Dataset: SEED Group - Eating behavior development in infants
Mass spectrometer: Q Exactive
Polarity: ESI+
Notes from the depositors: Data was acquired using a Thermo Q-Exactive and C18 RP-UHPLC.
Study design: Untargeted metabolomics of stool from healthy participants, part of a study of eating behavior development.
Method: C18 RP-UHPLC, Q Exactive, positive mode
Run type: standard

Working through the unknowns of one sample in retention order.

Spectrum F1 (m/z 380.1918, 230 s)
69.0339:999[C4H5O+] 87.0442:359[C4H7O2+] 105.0548:103[C4H9O3+] 155.0703:380[C8H11O3+] 173.0809:199[C8H13O4+] 191.0917:124[C8H15O5+] 232.9286:24 241.1074:45 250.9383:23 259.1175:110[C12H19O6+] 277.1289:56[C12H21O7+] 292.8948:49 310.9045:26 334.8607:26 352.8736:23 357.0457:24 362.8550:48
Which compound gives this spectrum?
[M+NH4]+ of C16H26O9, probably CC(O)CC(=O)OC(C)CC(=O)OC(C)CC(=O)OC(C)CC(=O)O. Estimated probability 0.78.
Chance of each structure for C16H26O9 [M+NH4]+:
CC(O)CC(=O)OC(C)CC(=O)OC(C)CC(=O)OC(C)CC(=O)O, p=0.78
none of these, p=0.22

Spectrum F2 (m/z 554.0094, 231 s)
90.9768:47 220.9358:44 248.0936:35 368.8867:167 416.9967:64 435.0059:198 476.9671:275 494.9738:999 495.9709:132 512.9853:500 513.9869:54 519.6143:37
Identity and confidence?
Likely inorganic or metal-containing ion. Estimated probability 0.80.

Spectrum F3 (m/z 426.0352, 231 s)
108.0446:189[C6H6NO+] 116.0279:69[C3H6N3S+] 156.0115:999[C6H6NO2S+] 156.0809:68[C11H10N+] 183.0925:63 214.9180:51 223.9981:86 232.9283:372 238.0149:70 250.9386:171 254.0088:68 300.9304:58 329.0261:411 385.0251:153 390.2089:151 403.0347:176 408.2193:87 426.0349:92[C15H16N5O4S3+ (precursor)]
Best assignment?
Ion formula probably C15H16N5O4S3+. Estimated probability 0.51.

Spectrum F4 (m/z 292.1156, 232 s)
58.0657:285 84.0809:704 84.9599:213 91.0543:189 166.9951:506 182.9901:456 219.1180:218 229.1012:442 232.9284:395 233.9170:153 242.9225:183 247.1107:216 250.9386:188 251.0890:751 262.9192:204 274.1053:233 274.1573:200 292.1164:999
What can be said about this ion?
Ion formula probably C13H19NNaO5+.

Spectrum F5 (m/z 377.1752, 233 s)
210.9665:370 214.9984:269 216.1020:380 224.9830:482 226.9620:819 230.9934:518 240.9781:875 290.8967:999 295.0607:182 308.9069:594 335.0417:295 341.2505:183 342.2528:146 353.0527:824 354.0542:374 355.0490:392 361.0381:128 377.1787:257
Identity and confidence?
Ion formula probably C15H30NaO9+. Another ion of the same compound would help confirm this. Much of the strong signal is not assigned to this ion.

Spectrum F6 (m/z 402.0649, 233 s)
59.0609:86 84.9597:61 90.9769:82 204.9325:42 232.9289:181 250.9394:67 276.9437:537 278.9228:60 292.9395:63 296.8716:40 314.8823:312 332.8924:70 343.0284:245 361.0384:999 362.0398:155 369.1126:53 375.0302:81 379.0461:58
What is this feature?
Likely inorganic or metal-containing ion. Estimated probability 0.80.

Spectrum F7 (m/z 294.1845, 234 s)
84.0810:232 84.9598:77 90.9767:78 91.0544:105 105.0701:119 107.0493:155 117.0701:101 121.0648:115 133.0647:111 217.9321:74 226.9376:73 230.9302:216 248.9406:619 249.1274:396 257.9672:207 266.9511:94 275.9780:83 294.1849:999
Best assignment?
Likely formula C20H23NO ([M+H]+, ion C20H24NO+).

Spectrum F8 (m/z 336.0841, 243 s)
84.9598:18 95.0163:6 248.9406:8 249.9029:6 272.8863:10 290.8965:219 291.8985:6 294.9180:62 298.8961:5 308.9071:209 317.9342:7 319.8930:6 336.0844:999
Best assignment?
Ion formula probably C17H15NNaO5+. Another ion of the same compound would help confirm this.

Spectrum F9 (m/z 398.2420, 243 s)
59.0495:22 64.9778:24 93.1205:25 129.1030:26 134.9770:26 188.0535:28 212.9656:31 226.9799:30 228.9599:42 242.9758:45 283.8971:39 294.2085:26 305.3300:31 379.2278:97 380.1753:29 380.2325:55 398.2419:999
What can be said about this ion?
Mass differences fit H2O to 380.2325. Low-mass fragments fit 59.0495 C3H7O+.

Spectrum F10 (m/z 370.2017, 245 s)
70.0654:25[C4H8N+] 84.0810:111[C5H10N+] 86.0603:41[C4H8NO+] 95.0159:22 107.0491:50[C7H7O+] 133.0647:24[C9H9O+] 145.0649:23[C10H9O+] 232.9288:26 294.9187:23 302.8886:40 311.0549:19 311.9449:41 324.0897:32 328.1551:56[C19H22NO4+ (C3H6 lost)] 335.2021:21 342.8808:25 352.0828:22 370.2016:999[C22H28NO4+ (precursor)]
Identity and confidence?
Ion formula probably C22H28NO4+. Estimated probability 0.76.

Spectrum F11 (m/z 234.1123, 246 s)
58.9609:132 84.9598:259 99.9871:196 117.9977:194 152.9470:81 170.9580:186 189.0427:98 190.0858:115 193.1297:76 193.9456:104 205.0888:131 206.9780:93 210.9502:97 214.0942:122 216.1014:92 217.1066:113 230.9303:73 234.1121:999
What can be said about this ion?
Ion formula probably C13H16NO3+. Much of the strong signal is not assigned to this ion.

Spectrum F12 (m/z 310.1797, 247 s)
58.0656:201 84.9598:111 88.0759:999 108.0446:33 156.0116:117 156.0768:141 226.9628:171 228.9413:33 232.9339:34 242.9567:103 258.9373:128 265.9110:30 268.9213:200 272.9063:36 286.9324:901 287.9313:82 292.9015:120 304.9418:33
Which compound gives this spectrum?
Low-mass fragments fit 88.0759 C4H10NO+, 58.0656 C3H8N+.

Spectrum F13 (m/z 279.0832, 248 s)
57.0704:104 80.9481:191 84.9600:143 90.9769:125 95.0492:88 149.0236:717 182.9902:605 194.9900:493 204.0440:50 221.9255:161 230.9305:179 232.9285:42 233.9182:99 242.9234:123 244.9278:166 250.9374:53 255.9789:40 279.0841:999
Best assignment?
Low-mass fragments fit 57.0704 C4H9+. Formula candidates: C12H16NaO6+, score 0.09.

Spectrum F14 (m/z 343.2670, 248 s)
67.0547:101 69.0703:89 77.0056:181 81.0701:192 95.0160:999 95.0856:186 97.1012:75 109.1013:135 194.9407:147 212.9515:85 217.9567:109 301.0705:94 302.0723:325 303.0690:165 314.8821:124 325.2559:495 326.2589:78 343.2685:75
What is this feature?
Mass differences fit H2O to 325.2559. Low-mass fragments fit 109.1013 C8H13+, 97.1012 C7H13+, 95.0856 C7H11+, 81.0701 C6H9+, 69.0703 C5H9+, 67.0547 C5H7+.

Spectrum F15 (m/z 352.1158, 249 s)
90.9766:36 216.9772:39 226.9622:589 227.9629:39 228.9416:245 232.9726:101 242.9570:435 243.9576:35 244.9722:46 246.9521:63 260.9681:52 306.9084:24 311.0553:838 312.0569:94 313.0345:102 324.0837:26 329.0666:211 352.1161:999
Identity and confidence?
Composition C18H19NNaO5+; not identified further. Another ion of the same compound would help confirm this. Much of the strong signal is not assigned to this ion.

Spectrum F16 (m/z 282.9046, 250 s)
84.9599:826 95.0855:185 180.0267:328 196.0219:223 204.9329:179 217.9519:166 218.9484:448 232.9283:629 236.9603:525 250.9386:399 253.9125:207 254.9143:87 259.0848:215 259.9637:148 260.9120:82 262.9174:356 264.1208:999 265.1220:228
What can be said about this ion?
Unassigned.

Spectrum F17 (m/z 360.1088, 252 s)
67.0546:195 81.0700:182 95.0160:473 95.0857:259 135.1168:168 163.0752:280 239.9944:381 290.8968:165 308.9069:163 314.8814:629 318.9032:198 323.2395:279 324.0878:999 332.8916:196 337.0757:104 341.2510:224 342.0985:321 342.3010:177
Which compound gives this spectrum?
Mass differences fit H2O to 342.0985, 2 H2O to 324.0878. Low-mass fragments fit 135.1168 C10H15+, 95.0857 C7H11+, 81.0700 C6H9+, 67.0546 C5H7+.

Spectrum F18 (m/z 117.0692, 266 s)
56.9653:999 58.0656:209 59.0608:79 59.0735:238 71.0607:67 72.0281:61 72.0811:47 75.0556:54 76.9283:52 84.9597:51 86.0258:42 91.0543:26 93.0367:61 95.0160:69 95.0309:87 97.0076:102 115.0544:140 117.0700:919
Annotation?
Composition C9H9+; not identified further. Much of the strong signal is not assigned to this ion.

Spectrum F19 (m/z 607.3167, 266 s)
84.0810:22 91.0543:89[C7H7+] 105.0700:75[C8H9+] 117.0700:72[C9H9+] 155.0857:21 191.0856:34 233.1328:157[C18H17+] 234.1362:22 278.1902:999[C20H24N+] 279.1935:163
Which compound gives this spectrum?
Ion formula probably C33H43N4O7+. Class: Tetrapyrroles and derivatives. This scan alone may not settle the call. Estimated probability 0.90.

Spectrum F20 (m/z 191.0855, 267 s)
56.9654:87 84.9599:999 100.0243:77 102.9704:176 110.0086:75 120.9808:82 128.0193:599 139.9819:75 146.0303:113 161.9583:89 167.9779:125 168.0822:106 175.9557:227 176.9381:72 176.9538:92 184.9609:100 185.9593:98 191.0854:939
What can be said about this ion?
Ion formula probably C15H11+. Possibly formed in the source. Much of the strong signal is not assigned to this ion.

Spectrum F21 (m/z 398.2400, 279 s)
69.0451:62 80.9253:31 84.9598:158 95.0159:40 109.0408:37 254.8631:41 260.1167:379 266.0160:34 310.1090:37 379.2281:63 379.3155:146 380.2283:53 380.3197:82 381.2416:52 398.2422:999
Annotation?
Mass differences fit H2O to 380.2283. Low-mass fragments fit 69.0451 C3H5N2+.

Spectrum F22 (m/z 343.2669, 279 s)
55.0548:48[C4H7+] 67.0546:105[C5H7+] 69.0703:84[C5H9+] 77.0056:154[C2H5OS+] 81.0701:186[C6H9+] 83.0857:66[C6H11+] 95.0160:999[C2H7O2S+] 95.0857:204[C7H11+] 97.1011:54[C7H13+] 109.1014:119[C8H13+] 123.1171:49[C9H15+] 163.0763:52 302.8879:54 307.2445:44[C20H35S+ (2 H2O lost)] 314.8830:77 325.2560:449[C20H37OS+ (H2O lost)] 326.2601:68 343.2666:100[C20H39O2S+ (precursor)]
Best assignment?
Ion formula probably C20H39O2S+. Estimated probability 0.62.
Chance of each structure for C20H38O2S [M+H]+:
CCCCCC=CCC=CCCCCCCCCS(=O)CCO (in silico), p=0.16
none of these, p=0.84

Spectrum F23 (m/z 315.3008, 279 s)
84.9599:26 102.0915:46[C5H12NO+] 105.0338:29 149.0600:162 158.1542:999[C9H20NO+] 159.1576:49 204.9335:26 232.9285:160 250.9393:97
Identity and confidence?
Ion formula probably C18H39N2O2+. Estimated probability 0.62.

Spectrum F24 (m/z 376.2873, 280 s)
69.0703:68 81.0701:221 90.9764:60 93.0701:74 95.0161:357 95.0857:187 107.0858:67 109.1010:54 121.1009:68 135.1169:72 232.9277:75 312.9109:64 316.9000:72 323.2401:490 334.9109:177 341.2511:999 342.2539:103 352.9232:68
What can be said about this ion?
Mass differences fit H2O + NH3 to 341.2511. Low-mass fragments fit 135.1169 C10H15+, 121.1009 C9H13+, 109.1010 C8H13+, 107.0858 C8H11+, 95.0857 C7H11+, 93.0701 C7H9+, 81.0701 C6H9+, 69.0703 C5H9+. Formula candidates: C20H42NO3S+, score 0.44.

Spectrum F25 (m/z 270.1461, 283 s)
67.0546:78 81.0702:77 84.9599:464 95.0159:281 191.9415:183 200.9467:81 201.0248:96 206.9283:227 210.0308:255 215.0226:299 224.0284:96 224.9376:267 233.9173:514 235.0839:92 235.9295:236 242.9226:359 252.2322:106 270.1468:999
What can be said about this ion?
Low-mass fragments fit 81.0702 C6H9+, 67.0546 C5H7+.
